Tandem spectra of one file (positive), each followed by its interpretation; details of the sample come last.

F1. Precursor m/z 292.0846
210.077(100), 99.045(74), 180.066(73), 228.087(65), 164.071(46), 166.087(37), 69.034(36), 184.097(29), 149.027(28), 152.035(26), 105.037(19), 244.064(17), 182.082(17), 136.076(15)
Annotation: Small ions: 136.076 C8H10NO+, 99.045 C5H7O2+, 69.034 C4H5O+. Tentative formulas, best first: C11H18NO6S+ (97% of fragment height). Top candidate: [M+H]+ of C11H17NO6S. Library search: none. It comes off at 1.5 min.

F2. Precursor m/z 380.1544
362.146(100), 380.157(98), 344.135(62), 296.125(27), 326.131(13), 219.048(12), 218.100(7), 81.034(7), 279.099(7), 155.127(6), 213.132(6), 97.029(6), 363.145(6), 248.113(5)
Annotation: Mass differences fit H2O to 362.146, 2 H2O to 344.135. Small ions: 97.029 C5H5O2+, 81.034 C5H5O+. Formula: undetermined. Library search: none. It comes off at 1.6 min.

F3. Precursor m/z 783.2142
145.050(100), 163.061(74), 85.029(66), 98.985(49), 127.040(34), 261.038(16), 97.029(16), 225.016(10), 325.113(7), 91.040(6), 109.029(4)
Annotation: Small ions: 127.040 C6H7O3+, 97.029 C5H5O2+, 85.029 C4H5O2+. Formula: undetermined. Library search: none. It comes off at 1.5 min.

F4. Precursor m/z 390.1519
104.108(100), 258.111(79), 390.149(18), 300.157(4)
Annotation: Mass differences fit C5H8O4 to 258.111. Small ions: 104.108 C5H14NO+. Possible markers: 104.108 (choline). Tentative formulas, best first: C18H25NNaO7+ (73% of fragment height); C16H28N3O4S2+ (85% of fragment height). Top candidate: [M+Na]+ of C18H25NO7. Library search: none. It comes off at 1.5 min.

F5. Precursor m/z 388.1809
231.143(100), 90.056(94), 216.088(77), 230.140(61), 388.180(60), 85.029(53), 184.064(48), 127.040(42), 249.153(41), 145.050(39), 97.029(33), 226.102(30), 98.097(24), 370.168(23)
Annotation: Small ions: 127.040 C6H7O3+, 90.056 C3H8NO2+, 85.029 C4H5O2+. Formula: undetermined. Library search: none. It comes off at 1.5 min.

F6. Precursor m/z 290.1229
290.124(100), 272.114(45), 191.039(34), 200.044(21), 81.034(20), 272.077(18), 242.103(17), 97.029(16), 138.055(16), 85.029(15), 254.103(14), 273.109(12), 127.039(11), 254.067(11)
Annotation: Mass differences fit H2O to 272.114, 2 H2O to 254.103. Small ions: 138.055 C7H8NO2+, 97.029 C5H5O2+, 81.034 C5H5O+. Formula: undetermined. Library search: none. It comes off at 1.5 min.

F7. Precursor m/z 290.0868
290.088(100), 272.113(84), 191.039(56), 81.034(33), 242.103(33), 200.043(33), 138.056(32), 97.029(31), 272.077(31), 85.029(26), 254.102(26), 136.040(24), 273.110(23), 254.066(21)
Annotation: Mass differences fit H2O to 272.077, 2 H2O to 254.066. Ion formula probably C11H16NO8+. It comes off at 1.5 min.

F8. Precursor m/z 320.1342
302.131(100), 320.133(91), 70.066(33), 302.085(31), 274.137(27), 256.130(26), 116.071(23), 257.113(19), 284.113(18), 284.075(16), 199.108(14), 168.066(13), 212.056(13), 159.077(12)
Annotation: Small ions: 159.077 C6H11N2O3+, 116.071 C5H10NO2+, 70.066 C4H8N+. Possible markers: 70.066 (proline immonium). Formula: undetermined. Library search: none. It comes off at 1.5 min.

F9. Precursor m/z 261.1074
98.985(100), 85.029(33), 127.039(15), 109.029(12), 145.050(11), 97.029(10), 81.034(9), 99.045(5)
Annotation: Small ions: 127.039 C6H7O3+, 109.029 C6H5O2+, 85.029 C4H5O2+. Formula: undetermined. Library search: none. It comes off at 1.5 min.

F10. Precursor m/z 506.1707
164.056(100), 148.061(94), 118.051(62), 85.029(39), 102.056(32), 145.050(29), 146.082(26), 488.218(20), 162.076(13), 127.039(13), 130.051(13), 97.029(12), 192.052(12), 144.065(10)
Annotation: Small ions: 118.051 C4H8NO3+, 102.056 C4H8NO2+, 85.029 C4H5O2+. Formula: undetermined. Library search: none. It comes off at 1.6 min.

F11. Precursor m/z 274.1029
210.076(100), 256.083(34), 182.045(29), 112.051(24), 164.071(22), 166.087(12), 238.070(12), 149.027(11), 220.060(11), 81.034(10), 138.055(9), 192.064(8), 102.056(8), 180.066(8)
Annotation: Mass differences fit C6H10O5 to 112.051. Small ions: 138.055 C7H8NO2+, 112.051 C4H6N3O+, 81.034 C5H5O+. Formula: undetermined. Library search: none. It comes off at 1.5 min.

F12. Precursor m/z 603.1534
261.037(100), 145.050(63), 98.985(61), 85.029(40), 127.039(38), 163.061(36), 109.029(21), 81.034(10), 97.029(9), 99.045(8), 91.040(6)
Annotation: Small ions: 127.039 C6H7O3+, 109.029 C6H5O2+, 85.029 C4H5O2+. Formula: undetermined. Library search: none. It comes off at 1.5 min.

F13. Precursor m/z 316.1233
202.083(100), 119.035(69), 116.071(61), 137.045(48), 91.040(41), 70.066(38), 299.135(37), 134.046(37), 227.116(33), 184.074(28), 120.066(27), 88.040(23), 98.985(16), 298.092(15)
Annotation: Small ions: 119.035 C4H7O4+, 116.071 C5H10NO2+, 91.040 C3H7O3+. Formula: undetermined. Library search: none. It comes off at 1.5 min.

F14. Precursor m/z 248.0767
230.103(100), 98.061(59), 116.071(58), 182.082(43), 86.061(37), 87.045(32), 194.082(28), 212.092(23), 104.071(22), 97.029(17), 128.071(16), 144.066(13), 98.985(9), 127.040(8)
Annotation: Ion C9H14NO7+, likely [M+H]+ of C9H13NO7; structure open. It comes off at 1.5 min.

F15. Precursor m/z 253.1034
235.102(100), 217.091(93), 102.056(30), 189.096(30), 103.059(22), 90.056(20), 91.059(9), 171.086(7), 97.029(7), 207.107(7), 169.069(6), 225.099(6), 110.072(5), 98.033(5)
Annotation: Small ions: 102.056 C4H8NO2+, 97.029 C5H5O2+, 90.056 C3H8NO2+. Formula: undetermined. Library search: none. It comes off at 1.5 min.

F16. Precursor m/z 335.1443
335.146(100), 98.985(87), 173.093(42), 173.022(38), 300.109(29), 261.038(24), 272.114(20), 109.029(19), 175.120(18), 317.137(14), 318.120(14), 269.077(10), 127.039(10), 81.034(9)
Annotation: Mass differences fit NH3 to 318.120, H2O + NH3 to 300.109, C6H10O5 to 173.093. Small ions: 173.093 C7H13N2O3+, 127.039 C6H7O3+, 109.029 C6H5O2+. Tentative formulas, best first: C12H20N6NaO4+ (78% of fragment height). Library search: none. It comes off at 1.5 min.

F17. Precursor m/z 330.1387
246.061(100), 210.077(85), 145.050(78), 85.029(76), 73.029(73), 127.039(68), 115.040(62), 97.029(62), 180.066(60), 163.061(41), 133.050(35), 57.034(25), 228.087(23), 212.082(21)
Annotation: Small ions: 127.039 C6H7O3+, 85.029 C4H5O2+, 73.029 C3H5O2+. Formula: undetermined. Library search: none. It comes off at 1.6 min.

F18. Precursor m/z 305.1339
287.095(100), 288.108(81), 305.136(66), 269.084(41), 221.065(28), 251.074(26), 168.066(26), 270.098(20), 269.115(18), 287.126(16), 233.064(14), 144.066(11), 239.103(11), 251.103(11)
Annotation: Mass differences fit NH3 to 288.108, H2O + NH3 to 270.098, 2 H2O to 269.115, 3 H2O to 251.103. Ion formula C12H21N2O7+; adduct and structure open. A better scan would help confirm this. It comes off at 1.5 min.

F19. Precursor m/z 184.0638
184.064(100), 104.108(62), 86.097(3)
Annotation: Mass differences fit SO3 to 104.108. [M+H]+ of C5H13NO4S, probably choline sulfate, C[N+](C)(C)CCOS(=O)(=O)[O-]. It comes off at 1.5 min.
Structure candidates for C5H13NO4S [M+H]+, most likely first: choline sulfate, C[N+](C)(C)CCOS(=O)(=O)[O-], p=0.81; none of these, p=0.19

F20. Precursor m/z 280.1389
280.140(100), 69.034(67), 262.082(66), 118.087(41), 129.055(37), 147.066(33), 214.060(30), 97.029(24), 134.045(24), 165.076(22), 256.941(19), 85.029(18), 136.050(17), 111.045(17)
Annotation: Mass differences fit C6H10O5 to 118.087. Ion formula probably C11H22NO7+. It comes off at 1.5 min.

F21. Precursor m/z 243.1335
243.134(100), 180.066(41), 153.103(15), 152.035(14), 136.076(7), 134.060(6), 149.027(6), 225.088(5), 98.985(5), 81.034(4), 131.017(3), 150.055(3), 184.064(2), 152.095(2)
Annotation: Small ions: 153.103 C8H13N2O+, 136.076 C8H10NO+, 81.034 C5H5O+. Possible markers: 136.076 (tyrosine immonium). Formula: undetermined. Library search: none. It comes off at 1.6 min.

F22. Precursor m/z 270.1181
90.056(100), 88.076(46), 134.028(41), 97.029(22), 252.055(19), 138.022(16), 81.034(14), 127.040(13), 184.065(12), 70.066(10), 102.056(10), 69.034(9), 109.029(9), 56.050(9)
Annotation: Mass differences fit C6H12O6 to 90.056. Small ions: 97.029 C5H5O2+, 90.056 C3H8NO2+, 88.076 C4H10NO+. Formula: undetermined. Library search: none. It comes off at 1.5 min.

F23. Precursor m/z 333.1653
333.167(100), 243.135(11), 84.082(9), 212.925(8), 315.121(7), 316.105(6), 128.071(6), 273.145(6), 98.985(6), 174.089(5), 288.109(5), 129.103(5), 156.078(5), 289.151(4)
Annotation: Mass differences fit C2H7N to 288.109, C2H4O2 to 273.145. Ion formula probably C14H25N2O7+. It comes off at 1.5 min.

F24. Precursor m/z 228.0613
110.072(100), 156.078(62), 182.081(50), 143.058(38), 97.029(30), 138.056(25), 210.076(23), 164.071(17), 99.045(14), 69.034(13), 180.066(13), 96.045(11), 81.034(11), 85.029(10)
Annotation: Small ions: 156.078 C6H10N3O2+, 110.072 C5H8N3+, 97.029 C5H5O2+. Possible markers: 110.072 (histidine immonium). Formula: undetermined. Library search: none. It comes off at 1.5 min.

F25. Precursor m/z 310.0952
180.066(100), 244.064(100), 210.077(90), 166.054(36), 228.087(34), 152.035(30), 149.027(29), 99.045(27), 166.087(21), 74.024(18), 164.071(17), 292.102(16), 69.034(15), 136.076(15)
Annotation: Ion formula probably C11H20NO7S+. This ion alone may not settle the call. It comes off at 1.5 min.

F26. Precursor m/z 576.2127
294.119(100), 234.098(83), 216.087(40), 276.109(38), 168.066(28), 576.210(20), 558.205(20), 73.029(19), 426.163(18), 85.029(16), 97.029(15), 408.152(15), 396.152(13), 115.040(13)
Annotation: Mass differences fit H2O to 558.205, C6H12O6 to 396.152. Ion C21H38NO17+, likely [M+H]+ of C21H37NO17; structure open. It comes off at 1.5 min.

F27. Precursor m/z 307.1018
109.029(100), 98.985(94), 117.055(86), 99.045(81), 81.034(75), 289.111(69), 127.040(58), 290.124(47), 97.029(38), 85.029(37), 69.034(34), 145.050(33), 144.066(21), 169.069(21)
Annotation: Mass differences fit C6H10O5 to 145.050, C6H12O6 to 127.040. Small ions: 117.055 C5H9O3+, 109.029 C6H5O2+, 99.045 C5H7O2+. Formula: undetermined. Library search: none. It comes off at 1.5 min.

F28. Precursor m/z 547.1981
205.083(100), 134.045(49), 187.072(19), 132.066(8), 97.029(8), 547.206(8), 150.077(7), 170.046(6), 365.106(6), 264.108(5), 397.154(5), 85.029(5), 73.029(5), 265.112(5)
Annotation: Small ions: 150.077 C5H12NO4+, 132.066 C5H10NO3+, 97.029 C5H5O2+. Formula: undetermined. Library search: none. It comes off at 1.5 min.

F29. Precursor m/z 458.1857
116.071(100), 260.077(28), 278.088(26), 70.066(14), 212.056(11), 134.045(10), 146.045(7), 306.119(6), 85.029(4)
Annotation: Small ions: 116.071 C5H10NO2+, 70.066 C4H8N+. Formula: undetermined. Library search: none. It comes off at 1.6 min.

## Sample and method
Source given for the study: cereal vinegar sediment (food)
Acquired on: Q Exactive HF-X
Study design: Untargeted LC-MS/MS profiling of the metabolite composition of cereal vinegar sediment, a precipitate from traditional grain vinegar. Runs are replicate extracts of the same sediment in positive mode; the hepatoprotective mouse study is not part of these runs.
Material: cereal vinegar sediment
Extract: 80% methanol
Method: positive mode, HSS T3, Q Exactive HF-X
Project: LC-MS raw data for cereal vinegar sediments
Keywords: cereal vinegar sediment, LC-MS
